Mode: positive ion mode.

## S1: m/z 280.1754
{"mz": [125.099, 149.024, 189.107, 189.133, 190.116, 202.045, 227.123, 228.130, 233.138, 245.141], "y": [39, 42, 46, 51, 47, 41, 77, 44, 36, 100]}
Best ion formula, uncertain: C12H26NO6+. Some main peaks are unassigned, so the spectrum may be mixed. Elutes at 3.1 min.

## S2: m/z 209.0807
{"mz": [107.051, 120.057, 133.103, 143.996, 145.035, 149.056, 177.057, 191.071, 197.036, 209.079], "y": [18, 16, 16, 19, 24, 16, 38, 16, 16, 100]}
Ion C11H13O4+, likely [M+H]+ of C11H12O4; structure open. Some main peaks are unassigned, so the spectrum may be mixed. Elutes at 3.2 min.

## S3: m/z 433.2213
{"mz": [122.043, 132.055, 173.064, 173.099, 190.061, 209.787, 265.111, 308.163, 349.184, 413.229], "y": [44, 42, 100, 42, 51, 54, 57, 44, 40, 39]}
Best ion formula, uncertain: C24H33O7+. This scan alone may not settle the call. Some main peaks are unassigned, so the spectrum may be mixed. Elutes at 3.7 min.

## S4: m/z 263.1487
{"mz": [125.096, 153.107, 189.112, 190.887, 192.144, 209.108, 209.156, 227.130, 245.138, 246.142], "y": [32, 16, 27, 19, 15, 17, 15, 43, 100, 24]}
Best ion formula, uncertain: C12H23O6+. Elutes at 3.1 min.

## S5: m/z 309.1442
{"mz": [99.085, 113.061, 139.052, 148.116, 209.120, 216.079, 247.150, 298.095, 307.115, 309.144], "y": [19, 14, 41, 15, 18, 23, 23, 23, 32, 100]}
Best ion formula, uncertain: C15H21N2O5+. This scan alone may not settle the call. Elutes at 3.1 min.

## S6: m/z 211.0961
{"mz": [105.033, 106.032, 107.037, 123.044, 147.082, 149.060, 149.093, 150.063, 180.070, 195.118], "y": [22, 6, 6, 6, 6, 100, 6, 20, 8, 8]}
Likely 2-(2-Hydroxyethoxy)ethyl benzoate, O=C(OCCOCCO)c1ccccc1 (C11H14O4, [M+H]+). Class: Benzene and substituted derivatives. This scan alone may not settle the call. Estimated probability 0.76. Elutes at 3.4 min.
Possible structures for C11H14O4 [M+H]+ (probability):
2-(2-Hydroxyethoxy)ethyl benzoate, O=C(OCCOCCO)c1ccccc1 0.76
not listed 0.24
Peak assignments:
105.033: C7H5O+ benzoyl
123.044: C7H7O2+ loss of C4H8O2
149.060: C9H9O2+ loss of C2H6O2

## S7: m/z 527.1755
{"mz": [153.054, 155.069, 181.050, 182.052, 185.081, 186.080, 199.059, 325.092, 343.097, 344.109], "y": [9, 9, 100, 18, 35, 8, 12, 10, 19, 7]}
Ion C24H31O13+, likely [M+H]+ of C24H30O13; structure open. Estimated probability 0.86. Elutes at 3.3 min.
Possible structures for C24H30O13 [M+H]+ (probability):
COc1cc(C(=O)OCC2OC(Oc3cc(OC)c(OC)c(OC)c3)C(O)C(O)C2O)cc(OC)c1O 0.29
COc1cc(OC)c(OC2OC(COC(=O)c3cc(OC)c(O)c(OC)c3)C(O)C(O)C2O)c(OC)c1 (in silico) 0.04
not listed 0.67
Peak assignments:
153.054: C8H9O3+
155.069: C8H11O3+
181.050: C9H9O4+
185.081: C9H13O4+
199.059: C9H11O5+
325.092: C15H17O8+

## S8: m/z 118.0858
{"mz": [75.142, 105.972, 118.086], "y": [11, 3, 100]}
Best ion formula, uncertain: C5H12NO2+. This scan alone may not settle the call. Elutes at 3.7 min.

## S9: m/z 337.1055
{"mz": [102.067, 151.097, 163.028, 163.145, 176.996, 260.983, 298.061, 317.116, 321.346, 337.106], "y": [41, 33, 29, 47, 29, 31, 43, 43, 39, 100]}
Best ion formula, uncertain: C18H18NaO5+. Another ion of the same compound would help confirm this. Some main peaks are unassigned, so the spectrum may be mixed. Elutes at 3.7 min.

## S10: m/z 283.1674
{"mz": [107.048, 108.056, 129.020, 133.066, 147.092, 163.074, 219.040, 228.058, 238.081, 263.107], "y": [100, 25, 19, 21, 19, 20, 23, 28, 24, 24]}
Best ion formula, uncertain: C19H23O2+. This scan alone may not settle the call. Some main peaks are unassigned, so the spectrum may be mixed. Elutes at 3.7 min.

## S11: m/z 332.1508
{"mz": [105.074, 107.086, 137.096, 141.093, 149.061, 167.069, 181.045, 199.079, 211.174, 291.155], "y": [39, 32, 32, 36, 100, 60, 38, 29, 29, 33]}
Best ion formula, uncertain: C18H22NO5+. Some main peaks are unassigned, so the spectrum may be mixed. Elutes at 3.5 min.

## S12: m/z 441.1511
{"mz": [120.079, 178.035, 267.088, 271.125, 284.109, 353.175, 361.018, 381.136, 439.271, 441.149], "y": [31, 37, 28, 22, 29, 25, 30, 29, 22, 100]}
Best ion formula, uncertain: C22H26NaO8+. Another ion of the same compound would help confirm this. Some main peaks are unassigned, so the spectrum may be mixed. Elutes at 3.7 min.

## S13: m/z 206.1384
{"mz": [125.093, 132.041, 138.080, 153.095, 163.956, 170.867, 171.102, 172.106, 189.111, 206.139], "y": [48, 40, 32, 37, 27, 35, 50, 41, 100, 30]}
Composition C9H20NO4+; not identified further. Elutes at 3.2 min.

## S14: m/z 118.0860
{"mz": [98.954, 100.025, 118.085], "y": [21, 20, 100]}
Composition C5H12NO2+; not identified further. This scan alone may not settle the call. Elutes at 3.4 min.

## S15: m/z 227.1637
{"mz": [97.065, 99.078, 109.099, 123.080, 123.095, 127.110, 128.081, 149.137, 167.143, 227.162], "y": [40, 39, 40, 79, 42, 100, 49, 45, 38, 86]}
Best ion formula, uncertain: C13H23O3+. Some main peaks are unassigned, so the spectrum may be mixed. Elutes at 3.1 min.

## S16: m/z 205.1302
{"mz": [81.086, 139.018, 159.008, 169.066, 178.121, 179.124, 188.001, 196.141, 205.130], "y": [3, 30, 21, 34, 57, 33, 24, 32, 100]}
Best ion formula, uncertain: C10H18N2NaO+. This scan alone may not settle the call. Elutes at 3.4 min.

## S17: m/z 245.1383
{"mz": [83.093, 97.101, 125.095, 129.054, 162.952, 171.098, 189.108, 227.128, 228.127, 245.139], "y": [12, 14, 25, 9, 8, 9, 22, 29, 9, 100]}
Composition C12H21O5+; not identified further. Elutes at 3.1 min.

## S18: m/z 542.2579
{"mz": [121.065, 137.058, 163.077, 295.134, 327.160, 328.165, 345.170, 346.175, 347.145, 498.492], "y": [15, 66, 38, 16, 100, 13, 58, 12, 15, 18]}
Best ion formula, uncertain: C26H40NO11+. Elutes at 3.0 min.

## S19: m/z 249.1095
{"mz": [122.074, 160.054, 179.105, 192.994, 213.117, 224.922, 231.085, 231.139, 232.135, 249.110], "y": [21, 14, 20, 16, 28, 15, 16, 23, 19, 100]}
Best ion formula, uncertain: C12H18NaO4+. Another ion of the same compound would help confirm this. Elutes at 3.8 min.

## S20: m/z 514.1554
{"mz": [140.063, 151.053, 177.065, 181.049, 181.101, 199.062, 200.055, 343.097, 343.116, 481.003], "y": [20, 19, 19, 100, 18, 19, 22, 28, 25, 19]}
Best ion formula, uncertain: C22H28NO13+. Estimated probability 0.59. Elutes at 3.0 min.
Peak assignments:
151.053: C12H7+
181.049: C9H9O4+
181.101: C14H13+
200.055: C8H10NO5+
343.116: C19H19O6+ loss of C3H9NO7

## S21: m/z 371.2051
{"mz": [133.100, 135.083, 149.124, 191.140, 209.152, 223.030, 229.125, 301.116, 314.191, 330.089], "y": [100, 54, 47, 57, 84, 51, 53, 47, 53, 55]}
Composition C19H31O7+; not identified further. This scan alone may not settle the call. Some main peaks are unassigned, so the spectrum may be mixed. Elutes at 3.1 min.

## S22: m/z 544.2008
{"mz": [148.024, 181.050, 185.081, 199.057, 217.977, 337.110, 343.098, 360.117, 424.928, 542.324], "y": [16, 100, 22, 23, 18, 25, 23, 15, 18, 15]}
Best ion formula, uncertain: C24H34NO13+. Elutes at 3.4 min.

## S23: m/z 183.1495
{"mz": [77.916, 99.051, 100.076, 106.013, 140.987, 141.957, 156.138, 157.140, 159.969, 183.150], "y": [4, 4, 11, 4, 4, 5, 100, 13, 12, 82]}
Ion C10H19N2O+, likely [M+H]+ of C10H18N2O; structure open. This scan alone may not settle the call. Estimated probability 0.89. Elutes at 3.4 min.
Peak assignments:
100.076: C5H10NO+ loss of C5H9N
156.138: C9H18NO+ loss of HCN
183.150: C10H19N2O+ (precursor)

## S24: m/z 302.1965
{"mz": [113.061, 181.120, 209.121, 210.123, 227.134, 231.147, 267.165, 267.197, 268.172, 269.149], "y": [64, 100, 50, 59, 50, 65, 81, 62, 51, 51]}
Best ion formula, uncertain: C15H28NO5+. Some main peaks are unassigned, so the spectrum may be mixed. Elutes at 3.3 min.

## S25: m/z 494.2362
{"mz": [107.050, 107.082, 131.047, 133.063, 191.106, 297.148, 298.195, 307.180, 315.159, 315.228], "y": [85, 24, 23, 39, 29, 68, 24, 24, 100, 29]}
Best ion formula, uncertain: C25H36NO9+. Estimated probability 0.81. Elutes at 3.3 min.
Peak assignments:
107.050: C7H7O+
133.063: C9H9O+
191.106: C12H15O2+
297.148: C19H21O3+ loss of C6H15NO6
315.159: C19H23O4+ loss of C6H13NO5

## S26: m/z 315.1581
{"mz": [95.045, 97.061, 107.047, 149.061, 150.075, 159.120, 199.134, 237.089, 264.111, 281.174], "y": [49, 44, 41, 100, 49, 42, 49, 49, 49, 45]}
Composition C19H23O4+; not identified further. This scan alone may not settle the call. Some main peaks are unassigned, so the spectrum may be mixed. Elutes at 3.4 min.

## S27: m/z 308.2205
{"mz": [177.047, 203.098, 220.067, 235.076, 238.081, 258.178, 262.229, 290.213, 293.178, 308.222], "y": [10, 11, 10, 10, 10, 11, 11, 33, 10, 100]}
Composition C18H30NO3+; not identified further. This scan alone may not settle the call. Elutes at 3.8 min.

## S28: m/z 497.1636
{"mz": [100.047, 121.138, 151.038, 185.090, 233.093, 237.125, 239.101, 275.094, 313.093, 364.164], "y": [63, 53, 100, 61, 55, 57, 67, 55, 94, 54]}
Best ion formula, uncertain: C23H29O12+. This scan alone may not settle the call. Some main peaks are unassigned, so the spectrum may be mixed. Elutes at 3.4 min.

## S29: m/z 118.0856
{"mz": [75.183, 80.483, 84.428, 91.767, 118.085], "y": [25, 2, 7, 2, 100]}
Best ion formula, uncertain: C5H12NO2+. This scan alone may not settle the call. Elutes at 3.6 min.

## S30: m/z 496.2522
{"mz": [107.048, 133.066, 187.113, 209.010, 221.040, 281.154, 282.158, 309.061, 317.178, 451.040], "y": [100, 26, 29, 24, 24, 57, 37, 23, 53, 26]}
Best ion formula, uncertain: C25H38NO9+. This scan alone may not settle the call. Estimated probability 0.86. Elutes at 3.2 min.
Peak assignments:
107.048: C7H7O+
133.066: C9H9O+
187.113: C13H15O+
309.061: C14H13O8+ loss of C11H25NO

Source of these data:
Sample origin: Homo sapiens
Acquired on: maXis
Run details: treatment: personal products resumed; time: week 8; method: C18 positive ESI, maXis Q-TOF; material: skin swab, Armpit; clinical group: healthy
Project: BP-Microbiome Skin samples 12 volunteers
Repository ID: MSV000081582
